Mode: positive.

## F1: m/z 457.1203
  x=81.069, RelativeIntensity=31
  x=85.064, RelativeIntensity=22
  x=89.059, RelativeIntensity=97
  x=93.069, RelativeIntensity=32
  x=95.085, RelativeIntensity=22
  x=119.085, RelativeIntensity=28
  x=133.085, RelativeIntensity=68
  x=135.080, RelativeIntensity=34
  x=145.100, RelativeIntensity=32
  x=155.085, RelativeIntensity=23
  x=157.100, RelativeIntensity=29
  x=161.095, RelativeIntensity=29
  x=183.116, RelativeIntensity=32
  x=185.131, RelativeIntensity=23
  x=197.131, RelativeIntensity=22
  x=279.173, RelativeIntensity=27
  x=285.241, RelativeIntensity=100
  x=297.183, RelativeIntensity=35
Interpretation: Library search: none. Formula: undetermined. Low-mass fragments fit 145.100 C11H13+, 135.080 C9H11O+, 133.085 C6H13O3+, 93.069 C7H9+, 89.059 C4H9O2+. Commonly read as 133.085 (polyethylene glycol unit), 89.059 (polyethylene glycol unit), though other structures fit. It comes off at 9.5 min.

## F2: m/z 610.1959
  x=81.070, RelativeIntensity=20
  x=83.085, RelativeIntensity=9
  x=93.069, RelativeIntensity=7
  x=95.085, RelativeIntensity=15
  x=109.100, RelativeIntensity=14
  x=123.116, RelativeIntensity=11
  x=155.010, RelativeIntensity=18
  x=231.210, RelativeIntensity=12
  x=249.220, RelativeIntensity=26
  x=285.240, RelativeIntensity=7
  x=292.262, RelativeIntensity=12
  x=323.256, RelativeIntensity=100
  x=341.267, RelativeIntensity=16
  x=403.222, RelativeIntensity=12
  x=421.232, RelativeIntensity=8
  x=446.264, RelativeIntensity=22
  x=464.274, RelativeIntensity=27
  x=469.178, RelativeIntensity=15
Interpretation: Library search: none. Formula: undetermined. Mass differences fit C2H8NO4P to 469.178. Low-mass fragments fit 123.116 C9H15+, 109.100 C8H13+, 95.085 C7H11+, 83.085 C6H11+, 81.070 C6H9+. It comes off at 9.3 min.

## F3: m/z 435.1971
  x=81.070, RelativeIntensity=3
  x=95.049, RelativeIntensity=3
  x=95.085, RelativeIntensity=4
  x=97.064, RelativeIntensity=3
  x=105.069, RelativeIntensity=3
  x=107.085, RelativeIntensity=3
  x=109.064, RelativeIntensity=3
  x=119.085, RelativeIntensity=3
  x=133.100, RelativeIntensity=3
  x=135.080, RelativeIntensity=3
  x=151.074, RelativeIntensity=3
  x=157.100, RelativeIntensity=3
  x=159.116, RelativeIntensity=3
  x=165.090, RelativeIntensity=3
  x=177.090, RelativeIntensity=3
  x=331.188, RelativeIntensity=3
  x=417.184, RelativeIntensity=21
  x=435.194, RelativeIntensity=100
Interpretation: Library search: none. Formula: undetermined. Low-mass fragments fit 119.085 C9H11+, 107.085 C8H11+, 95.085 C7H11+, 95.049 C6H7O+, 81.070 C6H9+. It comes off at 7.6 min.

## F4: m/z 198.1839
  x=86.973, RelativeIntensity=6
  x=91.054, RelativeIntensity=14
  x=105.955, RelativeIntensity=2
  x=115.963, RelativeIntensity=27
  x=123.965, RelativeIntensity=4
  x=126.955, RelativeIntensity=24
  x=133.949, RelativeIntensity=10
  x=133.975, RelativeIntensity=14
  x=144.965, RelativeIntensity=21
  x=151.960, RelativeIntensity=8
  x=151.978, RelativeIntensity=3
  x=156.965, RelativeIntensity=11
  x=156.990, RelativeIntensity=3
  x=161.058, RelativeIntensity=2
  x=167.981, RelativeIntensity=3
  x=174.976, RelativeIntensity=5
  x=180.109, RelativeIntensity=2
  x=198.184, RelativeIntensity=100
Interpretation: Best ion formula, uncertain: C12H24NO+. This spectrum alone may not be enough to confirm it. It comes off at 7.7 min.

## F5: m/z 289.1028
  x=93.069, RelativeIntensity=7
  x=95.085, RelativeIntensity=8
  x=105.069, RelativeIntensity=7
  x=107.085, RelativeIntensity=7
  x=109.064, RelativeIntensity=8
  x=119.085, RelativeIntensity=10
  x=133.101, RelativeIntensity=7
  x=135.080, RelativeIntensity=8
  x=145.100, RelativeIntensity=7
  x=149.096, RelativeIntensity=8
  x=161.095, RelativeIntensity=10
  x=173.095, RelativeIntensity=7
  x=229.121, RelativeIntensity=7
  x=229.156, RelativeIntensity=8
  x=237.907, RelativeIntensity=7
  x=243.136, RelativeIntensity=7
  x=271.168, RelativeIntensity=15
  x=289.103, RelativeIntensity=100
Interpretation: Peaks explained: 161.095 C11H13O+, 135.080 C9H11O+, 119.085 C9H11+, 109.064 C7H9O+, 105.069 C8H9+, 95.085 C7H11+. Best ion formula, uncertain: C14H18NaO5+. Confidence 0.58. It comes off at 7.3 min.

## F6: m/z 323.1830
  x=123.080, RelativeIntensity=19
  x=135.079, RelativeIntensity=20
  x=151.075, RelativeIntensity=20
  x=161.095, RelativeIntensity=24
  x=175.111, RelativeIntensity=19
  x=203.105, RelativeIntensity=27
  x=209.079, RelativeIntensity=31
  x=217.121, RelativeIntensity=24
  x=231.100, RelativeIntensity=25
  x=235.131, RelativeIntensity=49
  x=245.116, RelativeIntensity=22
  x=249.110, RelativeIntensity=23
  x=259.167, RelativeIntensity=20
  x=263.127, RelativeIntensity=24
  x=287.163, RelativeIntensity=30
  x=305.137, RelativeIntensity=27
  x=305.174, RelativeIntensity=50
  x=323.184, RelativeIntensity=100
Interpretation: Main product ions: 287.163 C18H23O3+, 235.131 C14H19O3+, 209.079 C11H13O4+, 203.105 C13H15O2+. Ion formula C18H27O5+; adduct and structure open. Confidence 0.98. It comes off at 6.8 min.
Chance of each structure for C18H26O5 [M+H]+: CC=CCC1C(=O)OC2OC3(C)CCC4C(C)CCC1C24OO3 0.12; something else 0.88

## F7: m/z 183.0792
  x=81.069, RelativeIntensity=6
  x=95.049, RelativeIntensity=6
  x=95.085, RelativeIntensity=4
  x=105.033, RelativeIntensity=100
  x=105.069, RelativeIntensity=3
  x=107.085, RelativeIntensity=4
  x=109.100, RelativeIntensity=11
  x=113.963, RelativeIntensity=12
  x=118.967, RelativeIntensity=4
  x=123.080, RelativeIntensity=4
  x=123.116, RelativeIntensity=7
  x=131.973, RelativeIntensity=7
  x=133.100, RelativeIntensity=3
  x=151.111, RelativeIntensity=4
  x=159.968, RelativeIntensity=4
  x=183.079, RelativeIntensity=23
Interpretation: Assigned ions: 105.033 C7H5O+, 95.049 C6H7O+. [M+H]+ of C13H10O, probably Benzophenone, O=C(c1ccccc1)c1ccccc1. Class: Benzene and substituted derivatives. Confidence 0.84. It comes off at 9.4 min.
Chance of each structure for C13H10O [M+H]+: Benzophenone, O=C(c1ccccc1)c1ccccc1 0.84; something else 0.16

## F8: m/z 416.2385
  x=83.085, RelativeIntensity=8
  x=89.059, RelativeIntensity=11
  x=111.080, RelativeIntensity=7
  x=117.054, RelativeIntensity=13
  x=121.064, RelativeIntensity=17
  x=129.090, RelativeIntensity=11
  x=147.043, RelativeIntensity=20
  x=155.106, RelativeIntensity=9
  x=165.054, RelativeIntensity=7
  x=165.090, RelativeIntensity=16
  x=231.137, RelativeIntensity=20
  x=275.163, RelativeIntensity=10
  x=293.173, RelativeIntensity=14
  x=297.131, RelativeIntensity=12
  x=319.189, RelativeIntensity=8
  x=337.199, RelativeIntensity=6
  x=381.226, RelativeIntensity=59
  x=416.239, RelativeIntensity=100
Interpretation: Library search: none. Formula: undetermined. Low-mass fragments fit 165.090 C10H13O2+, 129.090 C7H13O2+, 121.064 C8H9O+, 117.054 C5H9O3+, 89.059 C4H9O2+. Commonly read as 89.059 (polyethylene glycol unit), though other structures fit. It comes off at 7.6 min.

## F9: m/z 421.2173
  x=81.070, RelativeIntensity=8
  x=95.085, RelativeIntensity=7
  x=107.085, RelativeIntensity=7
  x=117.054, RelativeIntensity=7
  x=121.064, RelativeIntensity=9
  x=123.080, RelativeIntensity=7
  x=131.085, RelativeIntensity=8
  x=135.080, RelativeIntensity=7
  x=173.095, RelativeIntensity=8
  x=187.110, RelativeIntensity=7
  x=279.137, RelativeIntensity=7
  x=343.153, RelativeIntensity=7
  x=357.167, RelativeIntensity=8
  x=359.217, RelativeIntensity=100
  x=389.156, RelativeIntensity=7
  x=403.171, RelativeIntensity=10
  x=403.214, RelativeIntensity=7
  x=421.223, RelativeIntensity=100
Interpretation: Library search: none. Formula candidates: C21H34NaO7+, score 0.16. Low-mass fragments fit 131.085 C10H11+, 123.080 C8H11O+, 121.064 C8H9O+, 117.054 C5H9O3+, 81.070 C6H9+. It comes off at 6.9 min.

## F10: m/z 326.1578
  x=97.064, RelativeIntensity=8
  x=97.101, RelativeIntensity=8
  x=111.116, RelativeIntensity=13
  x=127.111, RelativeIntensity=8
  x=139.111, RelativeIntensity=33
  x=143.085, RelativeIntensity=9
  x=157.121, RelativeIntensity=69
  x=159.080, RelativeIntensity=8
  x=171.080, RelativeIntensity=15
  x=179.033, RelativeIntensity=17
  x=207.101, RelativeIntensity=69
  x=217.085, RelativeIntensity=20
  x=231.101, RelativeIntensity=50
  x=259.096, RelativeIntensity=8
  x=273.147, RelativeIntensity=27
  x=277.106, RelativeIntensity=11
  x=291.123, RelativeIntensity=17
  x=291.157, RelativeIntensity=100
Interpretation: Fragment formulas: 231.101 C14H15O3+, 207.101 C12H15O3+, 157.121 C9H17O2+, 139.111 C9H15O+. Ion C16H24NO6+, likely [M+NH4]+ of C16H20O6; structure open. Confidence 0.96. It comes off at 8.3 min.

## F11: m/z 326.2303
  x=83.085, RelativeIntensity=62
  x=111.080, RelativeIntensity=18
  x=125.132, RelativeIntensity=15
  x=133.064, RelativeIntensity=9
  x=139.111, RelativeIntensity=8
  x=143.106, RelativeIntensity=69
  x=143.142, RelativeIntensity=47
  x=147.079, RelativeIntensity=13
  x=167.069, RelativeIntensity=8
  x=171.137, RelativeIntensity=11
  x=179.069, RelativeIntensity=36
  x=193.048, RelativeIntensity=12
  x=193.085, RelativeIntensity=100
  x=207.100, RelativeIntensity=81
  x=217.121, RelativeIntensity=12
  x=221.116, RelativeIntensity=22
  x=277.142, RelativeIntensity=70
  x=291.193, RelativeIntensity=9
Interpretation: Fragments: 143.142 C9H19O+, 143.106 C8H15O2+, 83.085 C6H11+. Ion C18H32NO4+, likely [M+NH4]+ of C18H28O4; structure open. Much of the strong signal is not assigned to this ion. It comes off at 9.8 min.

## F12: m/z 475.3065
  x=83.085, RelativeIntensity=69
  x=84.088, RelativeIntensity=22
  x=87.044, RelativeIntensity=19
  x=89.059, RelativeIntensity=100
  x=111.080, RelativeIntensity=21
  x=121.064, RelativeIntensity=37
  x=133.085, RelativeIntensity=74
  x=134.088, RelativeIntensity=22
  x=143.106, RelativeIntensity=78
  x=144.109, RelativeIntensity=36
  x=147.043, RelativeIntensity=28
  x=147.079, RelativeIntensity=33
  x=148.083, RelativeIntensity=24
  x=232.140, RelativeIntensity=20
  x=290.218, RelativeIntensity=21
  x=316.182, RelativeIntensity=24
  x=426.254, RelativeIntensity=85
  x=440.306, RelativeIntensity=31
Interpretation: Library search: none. Formula: undetermined. Low-mass fragments fit 143.106 C8H15O2+, 133.085 C6H13O3+, 121.064 C8H9O+, 89.059 C4H9O2+, 83.085 C6H11+. Commonly read as 133.085 (polyethylene glycol unit), 89.059 (polyethylene glycol unit), though other structures fit. It comes off at 8.9 min.

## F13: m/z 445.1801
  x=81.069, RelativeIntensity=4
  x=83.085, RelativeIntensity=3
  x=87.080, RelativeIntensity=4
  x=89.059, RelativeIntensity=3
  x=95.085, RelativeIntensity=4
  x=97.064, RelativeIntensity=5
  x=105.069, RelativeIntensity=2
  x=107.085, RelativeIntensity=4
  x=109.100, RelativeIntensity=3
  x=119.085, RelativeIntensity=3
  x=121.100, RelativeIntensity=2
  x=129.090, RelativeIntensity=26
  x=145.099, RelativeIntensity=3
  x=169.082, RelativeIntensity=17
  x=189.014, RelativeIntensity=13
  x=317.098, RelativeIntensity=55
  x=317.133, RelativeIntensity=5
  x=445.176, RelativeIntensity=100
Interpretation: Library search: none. Formula candidates: C22H30NaO8+, score 0.19. Low-mass fragments fit 129.090 C7H13O2+, 107.085 C8H11+, 97.064 C6H9O+, 95.085 C7H11+, 87.080 C5H11O+. It comes off at 10.2 min.

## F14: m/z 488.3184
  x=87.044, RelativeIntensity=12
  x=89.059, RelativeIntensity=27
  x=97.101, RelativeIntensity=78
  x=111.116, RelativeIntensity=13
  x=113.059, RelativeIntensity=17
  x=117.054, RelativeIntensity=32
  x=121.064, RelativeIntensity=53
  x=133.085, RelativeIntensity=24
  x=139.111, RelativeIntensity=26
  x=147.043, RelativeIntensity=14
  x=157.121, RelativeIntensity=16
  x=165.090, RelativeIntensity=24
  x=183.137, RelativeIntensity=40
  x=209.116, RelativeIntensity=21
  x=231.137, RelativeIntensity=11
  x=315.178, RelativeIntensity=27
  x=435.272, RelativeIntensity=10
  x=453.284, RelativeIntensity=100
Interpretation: Assigned ions: 121.064 C8H9O+, 97.101 C7H13+. Ion C25H46NO8+, likely [M+NH4]+ of C25H42O8; structure open. Confidence 0.98. It comes off at 8.5 min.

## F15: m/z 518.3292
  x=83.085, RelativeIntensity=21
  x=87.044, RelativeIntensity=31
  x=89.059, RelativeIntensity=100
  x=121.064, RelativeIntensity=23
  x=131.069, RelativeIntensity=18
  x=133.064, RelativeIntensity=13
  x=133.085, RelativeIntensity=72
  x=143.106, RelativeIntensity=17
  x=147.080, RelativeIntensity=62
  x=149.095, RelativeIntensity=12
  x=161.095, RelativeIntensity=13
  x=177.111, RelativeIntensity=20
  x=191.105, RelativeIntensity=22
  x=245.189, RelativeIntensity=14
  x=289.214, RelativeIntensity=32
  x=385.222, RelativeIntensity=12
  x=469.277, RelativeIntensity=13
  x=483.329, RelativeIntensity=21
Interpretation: Main product ions: 147.080 C10H11O+, 133.085 C6H13O3+, 89.059 C4H9O2+, 87.044 C4H7O2+. Best ion formula, uncertain: C26H48NO9+. Confidence 0.68. It comes off at 9.0 min.

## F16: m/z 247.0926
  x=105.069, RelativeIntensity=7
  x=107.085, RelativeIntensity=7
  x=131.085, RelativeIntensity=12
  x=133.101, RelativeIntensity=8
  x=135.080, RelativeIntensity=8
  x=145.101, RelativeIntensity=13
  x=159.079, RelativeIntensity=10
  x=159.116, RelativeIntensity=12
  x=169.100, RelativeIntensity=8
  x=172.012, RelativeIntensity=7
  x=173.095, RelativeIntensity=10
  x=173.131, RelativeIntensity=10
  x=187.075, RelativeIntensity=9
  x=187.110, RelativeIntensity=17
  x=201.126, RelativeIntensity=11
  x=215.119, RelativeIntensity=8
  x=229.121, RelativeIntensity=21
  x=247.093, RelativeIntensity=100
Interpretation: Peaks explained: 145.101 C11H13+, 131.085 C10H11+. Ion C12H16NaO4+, likely [M+Na]+ of C12H16O4; structure open. Confidence 0.90. It comes off at 7.8 min.

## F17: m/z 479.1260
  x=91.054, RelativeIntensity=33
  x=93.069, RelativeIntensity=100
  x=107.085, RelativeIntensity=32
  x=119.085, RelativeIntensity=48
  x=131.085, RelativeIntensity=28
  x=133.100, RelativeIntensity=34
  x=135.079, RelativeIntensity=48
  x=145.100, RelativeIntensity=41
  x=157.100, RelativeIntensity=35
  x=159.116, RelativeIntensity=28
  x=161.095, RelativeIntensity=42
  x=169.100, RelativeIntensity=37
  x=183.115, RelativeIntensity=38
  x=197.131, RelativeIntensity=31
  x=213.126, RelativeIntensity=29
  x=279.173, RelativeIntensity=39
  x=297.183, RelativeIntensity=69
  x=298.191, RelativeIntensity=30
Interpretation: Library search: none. Formula: undetermined. Low-mass fragments fit 169.100 C13H13+, 145.100 C11H13+, 135.079 C9H11O+, 119.085 C9H11+, 93.069 C7H9+. It comes off at 8.1 min.

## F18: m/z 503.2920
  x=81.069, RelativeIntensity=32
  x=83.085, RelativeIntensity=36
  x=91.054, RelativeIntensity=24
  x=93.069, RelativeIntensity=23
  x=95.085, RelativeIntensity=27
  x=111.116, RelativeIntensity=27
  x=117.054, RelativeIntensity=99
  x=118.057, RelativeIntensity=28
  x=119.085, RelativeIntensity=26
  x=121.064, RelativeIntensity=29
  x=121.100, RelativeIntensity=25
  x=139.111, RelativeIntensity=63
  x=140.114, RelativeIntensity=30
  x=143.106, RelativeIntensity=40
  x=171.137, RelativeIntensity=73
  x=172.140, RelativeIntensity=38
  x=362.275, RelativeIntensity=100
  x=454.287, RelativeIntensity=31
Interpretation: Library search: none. Formula: undetermined. Mass differences fit C2H8NO4P to 362.275. Low-mass fragments fit 171.137 C10H19O2+, 143.106 C8H15O2+, 139.111 C9H15O+, 117.054 C5H9O3+, 83.085 C6H11+. It comes off at 9.8 min.

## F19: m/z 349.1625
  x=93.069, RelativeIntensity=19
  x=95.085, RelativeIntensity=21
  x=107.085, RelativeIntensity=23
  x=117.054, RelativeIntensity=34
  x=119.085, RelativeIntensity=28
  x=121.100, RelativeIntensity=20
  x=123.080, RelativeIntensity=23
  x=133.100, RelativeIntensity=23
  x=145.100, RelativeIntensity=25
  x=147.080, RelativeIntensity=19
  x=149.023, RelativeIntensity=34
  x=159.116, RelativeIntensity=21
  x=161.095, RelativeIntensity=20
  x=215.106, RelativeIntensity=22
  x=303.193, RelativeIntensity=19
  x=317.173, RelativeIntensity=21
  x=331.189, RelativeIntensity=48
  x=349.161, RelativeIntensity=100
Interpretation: Ion formula C19H25O6+; adduct and structure open. This scan alone may not settle the call. Confidence 0.97. It comes off at 8.0 min.

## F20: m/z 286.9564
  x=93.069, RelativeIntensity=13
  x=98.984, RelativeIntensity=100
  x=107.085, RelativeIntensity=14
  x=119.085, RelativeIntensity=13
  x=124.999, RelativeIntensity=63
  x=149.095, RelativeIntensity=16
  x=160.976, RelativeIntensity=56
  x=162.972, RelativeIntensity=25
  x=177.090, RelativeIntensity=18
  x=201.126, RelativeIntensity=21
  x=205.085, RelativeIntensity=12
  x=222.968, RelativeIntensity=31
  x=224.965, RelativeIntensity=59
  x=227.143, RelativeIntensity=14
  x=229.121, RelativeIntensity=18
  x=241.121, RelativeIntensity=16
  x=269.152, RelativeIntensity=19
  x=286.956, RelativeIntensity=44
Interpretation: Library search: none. Formula: undetermined. It comes off at 7.2 min.

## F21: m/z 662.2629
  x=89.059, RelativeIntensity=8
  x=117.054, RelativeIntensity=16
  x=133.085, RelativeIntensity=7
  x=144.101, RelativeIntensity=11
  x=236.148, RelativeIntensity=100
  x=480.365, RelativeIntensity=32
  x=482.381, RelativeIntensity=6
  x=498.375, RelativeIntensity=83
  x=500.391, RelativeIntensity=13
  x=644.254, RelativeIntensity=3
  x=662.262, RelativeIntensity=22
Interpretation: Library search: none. Formula: undetermined. Low-mass fragments fit 144.101 C7H14NO2+, 133.085 C6H13O3+, 117.054 C5H9O3+, 89.059 C4H9O2+. It comes off at 10.5 min.

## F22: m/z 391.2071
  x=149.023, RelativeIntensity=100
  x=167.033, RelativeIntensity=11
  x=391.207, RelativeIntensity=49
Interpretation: Fragments: 167.033 C8H7O4+, 149.023 C8H5O3+. Best ion formula, uncertain: C20H32NaO6+. Confidence 0.67. It comes off at 8.0 min.

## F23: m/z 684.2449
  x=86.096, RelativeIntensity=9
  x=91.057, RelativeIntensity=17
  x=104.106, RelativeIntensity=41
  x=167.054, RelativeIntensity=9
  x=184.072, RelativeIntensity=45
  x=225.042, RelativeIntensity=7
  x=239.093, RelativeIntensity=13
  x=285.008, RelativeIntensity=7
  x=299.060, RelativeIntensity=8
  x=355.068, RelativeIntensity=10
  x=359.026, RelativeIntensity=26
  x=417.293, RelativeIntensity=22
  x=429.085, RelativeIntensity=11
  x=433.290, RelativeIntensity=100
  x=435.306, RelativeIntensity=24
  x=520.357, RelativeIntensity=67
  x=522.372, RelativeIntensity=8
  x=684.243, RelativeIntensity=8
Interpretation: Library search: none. Formula: undetermined. Low-mass fragments fit 104.106 C5H14NO+, 86.096 C5H12N+. Commonly read as 104.106 (choline), though other structures fit. It comes off at 10.5 min.

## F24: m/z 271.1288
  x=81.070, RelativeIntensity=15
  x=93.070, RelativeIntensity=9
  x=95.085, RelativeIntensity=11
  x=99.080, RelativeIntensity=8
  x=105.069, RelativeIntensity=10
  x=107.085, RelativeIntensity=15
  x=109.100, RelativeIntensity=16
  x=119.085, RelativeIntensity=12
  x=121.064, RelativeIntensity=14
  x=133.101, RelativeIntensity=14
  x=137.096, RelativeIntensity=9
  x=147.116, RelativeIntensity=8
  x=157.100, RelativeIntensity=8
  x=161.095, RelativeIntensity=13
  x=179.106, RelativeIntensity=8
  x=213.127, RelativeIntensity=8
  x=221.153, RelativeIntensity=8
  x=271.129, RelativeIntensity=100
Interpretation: Fragment formulas: 109.100 C8H13+, 107.085 C8H11+. Best ion formula, uncertain: C15H20NaO3+. Confidence 0.58. It comes off at 9.3 min.

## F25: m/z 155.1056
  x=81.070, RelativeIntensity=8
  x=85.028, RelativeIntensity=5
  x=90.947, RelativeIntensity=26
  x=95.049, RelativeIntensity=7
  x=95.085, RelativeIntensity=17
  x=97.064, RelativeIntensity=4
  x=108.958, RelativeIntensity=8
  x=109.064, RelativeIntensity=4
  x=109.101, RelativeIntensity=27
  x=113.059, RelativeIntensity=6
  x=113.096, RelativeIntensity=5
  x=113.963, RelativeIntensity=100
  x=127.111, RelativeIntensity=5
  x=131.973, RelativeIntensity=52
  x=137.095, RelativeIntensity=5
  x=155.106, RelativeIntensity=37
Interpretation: Fragment formulas: 109.101 C8H13+, 95.085 C7H11+, 95.049 C6H7O+, 81.070 C6H9+. Ion C9H15O2+, likely [M+H]+ of C9H14O2; structure open. Much of the strong signal is not assigned to this ion. It comes off at 7.9 min.

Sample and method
Source given for the study: environmental samples
Instrument: Q Exactive
Material: seawater dissolved organic matter
Bloom: 3
Extract: PPL solid-phase extraction
Setting: BEAST 2018 mesocosm experiment
Data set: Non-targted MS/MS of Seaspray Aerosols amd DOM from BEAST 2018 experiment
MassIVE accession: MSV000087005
